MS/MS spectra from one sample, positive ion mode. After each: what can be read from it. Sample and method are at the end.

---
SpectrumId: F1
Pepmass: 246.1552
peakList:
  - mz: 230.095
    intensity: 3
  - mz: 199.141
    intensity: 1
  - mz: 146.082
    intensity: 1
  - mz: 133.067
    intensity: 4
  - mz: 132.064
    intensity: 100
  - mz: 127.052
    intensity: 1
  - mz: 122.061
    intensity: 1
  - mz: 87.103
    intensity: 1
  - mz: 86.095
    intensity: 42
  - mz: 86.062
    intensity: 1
Fragments with one fitting formula: 86.095 C5H12N+. Often a marker: 86.095 (leucine or isoleucine immonium); isomers are possible. Formula: undetermined. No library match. It comes off at 1.0 min.

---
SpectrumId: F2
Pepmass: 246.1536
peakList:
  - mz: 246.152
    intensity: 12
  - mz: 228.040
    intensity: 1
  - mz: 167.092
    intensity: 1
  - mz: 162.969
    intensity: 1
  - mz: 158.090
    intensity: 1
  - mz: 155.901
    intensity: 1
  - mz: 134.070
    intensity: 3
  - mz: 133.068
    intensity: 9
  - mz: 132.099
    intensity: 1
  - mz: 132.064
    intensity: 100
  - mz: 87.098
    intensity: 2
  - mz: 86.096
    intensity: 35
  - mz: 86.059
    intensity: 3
Fragments with one fitting formula: 86.096 C5H12N+. Often a marker: 86.096 (leucine or isoleucine immonium); isomers are possible. Formula: undetermined. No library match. It comes off at 1.1 min.

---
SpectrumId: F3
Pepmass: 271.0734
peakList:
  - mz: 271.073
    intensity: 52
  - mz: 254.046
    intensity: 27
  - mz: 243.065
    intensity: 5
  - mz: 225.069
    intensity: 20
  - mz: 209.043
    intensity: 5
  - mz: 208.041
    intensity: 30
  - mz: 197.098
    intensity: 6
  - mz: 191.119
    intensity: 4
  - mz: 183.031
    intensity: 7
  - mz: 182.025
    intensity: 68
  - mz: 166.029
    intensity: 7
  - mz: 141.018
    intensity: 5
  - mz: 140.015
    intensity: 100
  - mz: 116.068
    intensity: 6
Likely 3-(Cystein-S-yl)paracetamol, CC(=O)Nc1ccc(O)c(SCC(N)C(=O)O)c1 (C11H14N2O4S, [M+H]+). Confidence 0.74. It comes off at 1.1 min.
Assigned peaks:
116.068: C5H10NO2+
140.015: C6H6NOS+
182.025: C8H8NO2S+ (piece *Sc1cc(NC(C)=O)ccc1O)
208.041: C10H10NO2S+ loss of CH5NO2
225.069: C10H13N2O2S+ loss of CH2O2
254.046: C11H12NO4S+ loss of NH3
271.073: C11H15N2O4S+ (precursor)
Structure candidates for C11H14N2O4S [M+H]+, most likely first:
3-(Cystein-S-yl)paracetamol, CC(=O)Nc1ccc(O)c(SCC(N)C(=O)O)c1: 0.74
other: 0.26

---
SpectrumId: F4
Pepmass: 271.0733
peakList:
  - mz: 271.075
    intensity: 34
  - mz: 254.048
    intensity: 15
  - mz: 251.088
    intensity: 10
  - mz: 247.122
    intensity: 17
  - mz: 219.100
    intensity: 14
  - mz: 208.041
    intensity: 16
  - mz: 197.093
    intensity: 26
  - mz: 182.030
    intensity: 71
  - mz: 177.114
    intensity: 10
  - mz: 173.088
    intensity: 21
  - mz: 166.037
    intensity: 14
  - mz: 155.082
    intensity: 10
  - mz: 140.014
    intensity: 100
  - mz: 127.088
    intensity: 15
Likely 3-(Cystein-S-yl)paracetamol, CC(=O)Nc1ccc(O)c(SCC(N)C(=O)O)c1 (C11H14N2O4S, [M+H]+). This scan alone may not settle the call. Confidence 0.72. It comes off at 1.0 min.
Assigned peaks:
155.082: C7H11N2O2+
197.093: C9H13N2O3+ loss of C2H2OS
208.041: C10H10NO2S+ loss of CH5NO2
254.048: C11H12NO4S+ loss of NH3
271.075: C11H15N2O4S+ (precursor)
Structure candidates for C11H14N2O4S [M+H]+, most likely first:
3-(Cystein-S-yl)paracetamol, CC(=O)Nc1ccc(O)c(SCC(N)C(=O)O)c1: 0.72
other: 0.28

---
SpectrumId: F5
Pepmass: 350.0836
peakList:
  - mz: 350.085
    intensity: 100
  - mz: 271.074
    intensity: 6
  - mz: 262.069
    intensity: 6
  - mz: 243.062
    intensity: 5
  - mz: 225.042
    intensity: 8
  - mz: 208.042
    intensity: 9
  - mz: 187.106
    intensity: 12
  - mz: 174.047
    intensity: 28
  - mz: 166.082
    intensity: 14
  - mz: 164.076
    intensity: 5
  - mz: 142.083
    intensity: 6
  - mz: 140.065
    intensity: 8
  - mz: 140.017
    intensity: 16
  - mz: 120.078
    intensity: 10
Best ion formula, uncertain: C14H17NNaO8+. This ion alone may not settle the call. Confidence 0.65. It comes off at 1.0 min.
Assigned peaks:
140.017: C2H6NO6+
166.082: C7H13NNaO2+
187.106: C11H16NaO+
243.062: C12H12NaO4+
350.085: C14H17NNaO8+ (precursor)

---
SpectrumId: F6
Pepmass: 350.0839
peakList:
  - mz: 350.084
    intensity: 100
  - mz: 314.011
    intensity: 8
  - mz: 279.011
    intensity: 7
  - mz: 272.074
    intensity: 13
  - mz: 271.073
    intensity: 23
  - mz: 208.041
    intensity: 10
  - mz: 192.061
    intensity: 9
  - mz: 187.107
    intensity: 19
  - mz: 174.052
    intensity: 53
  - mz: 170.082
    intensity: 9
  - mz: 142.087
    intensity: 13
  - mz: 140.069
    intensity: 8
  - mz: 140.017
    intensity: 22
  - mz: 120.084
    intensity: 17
[M+Na]+ of C14H17NO8; a weak lead is Acetaminophen glucuronide, CC(=O)Nc1ccc(OC2OC(C(=O)O)C(O)C(O)C2O)cc1 or something close to it. This ion alone may not settle the call. Confidence 0.50. It comes off at 1.0 min.
Assigned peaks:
140.017: C2H6NO6+
142.087: C7H12NO2+
174.052: C8H9NNaO2+
187.107: C11H16NaO+
192.061: C8H11NNaO3+
208.041: C4H11NNaO7+
279.011: C10H8NaO8+ loss of C4H9N
350.084: C14H17NNaO8+ (precursor)

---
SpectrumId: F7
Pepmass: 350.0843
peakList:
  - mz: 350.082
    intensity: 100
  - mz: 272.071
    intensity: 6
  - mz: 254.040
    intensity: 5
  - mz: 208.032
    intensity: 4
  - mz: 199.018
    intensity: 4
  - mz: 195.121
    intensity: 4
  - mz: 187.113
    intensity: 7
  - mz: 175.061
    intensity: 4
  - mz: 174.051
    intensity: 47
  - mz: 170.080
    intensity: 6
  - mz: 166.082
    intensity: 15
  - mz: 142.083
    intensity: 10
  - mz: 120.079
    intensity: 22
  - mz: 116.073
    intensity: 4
[M+Na]+ of C14H17NO8; a weak lead is Acetaminophen glucuronide, CC(=O)Nc1ccc(OC2OC(C(=O)O)C(O)C(O)C2O)cc1 or something close to it. Confidence 0.57. It comes off at 1.0 min.
Assigned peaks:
166.082: C7H13NNaO2+
170.080: C8H12NO3+
174.051: C8H9NNaO2+
199.018: C6H8NaO6+
350.082: C14H17NNaO8+ (precursor)
Structure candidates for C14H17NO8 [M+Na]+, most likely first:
Acetaminophen glucuronide, CC(=O)Nc1ccc(OC2OC(C(=O)O)C(O)C(O)C2O)cc1: 0.39
other: 0.61

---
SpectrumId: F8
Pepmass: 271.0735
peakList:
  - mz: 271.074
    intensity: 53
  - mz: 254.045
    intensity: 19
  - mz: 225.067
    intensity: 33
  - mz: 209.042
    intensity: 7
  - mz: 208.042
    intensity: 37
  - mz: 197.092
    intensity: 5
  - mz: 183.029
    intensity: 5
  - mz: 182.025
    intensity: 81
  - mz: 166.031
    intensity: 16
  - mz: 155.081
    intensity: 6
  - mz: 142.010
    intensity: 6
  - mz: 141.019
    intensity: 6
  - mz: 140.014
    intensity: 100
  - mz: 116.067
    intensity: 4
Likely 3-(Cystein-S-yl)paracetamol, CC(=O)Nc1ccc(O)c(SCC(N)C(=O)O)c1 (C11H14N2O4S, [M+H]+). Confidence 0.75. It comes off at 1.1 min.
Assigned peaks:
140.014: C6H6NOS+
155.081: C7H11N2O2+
166.031: C8H8NOS+
182.025: C8H8NO2S+ (piece *Sc1cc(NC(C)=O)ccc1O)
197.092: C9H13N2O3+ loss of C2H2OS
208.042: C10H10NO2S+ loss of CH5NO2
225.067: C10H13N2O2S+ loss of CH2O2
254.045: C11H12NO4S+ loss of NH3
271.074: C11H15N2O4S+ (precursor)
Structure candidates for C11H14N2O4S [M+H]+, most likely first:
3-(Cystein-S-yl)paracetamol, CC(=O)Nc1ccc(O)c(SCC(N)C(=O)O)c1: 0.75
other: 0.25

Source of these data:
Species: Homo sapiens
Acquired on: maXis impact HD
Method: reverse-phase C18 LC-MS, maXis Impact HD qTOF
Extract: 90% ethanol-water
Material: stool (fecal swab)
Study: American Gut Phase 1 - Metabolomics
MassIVE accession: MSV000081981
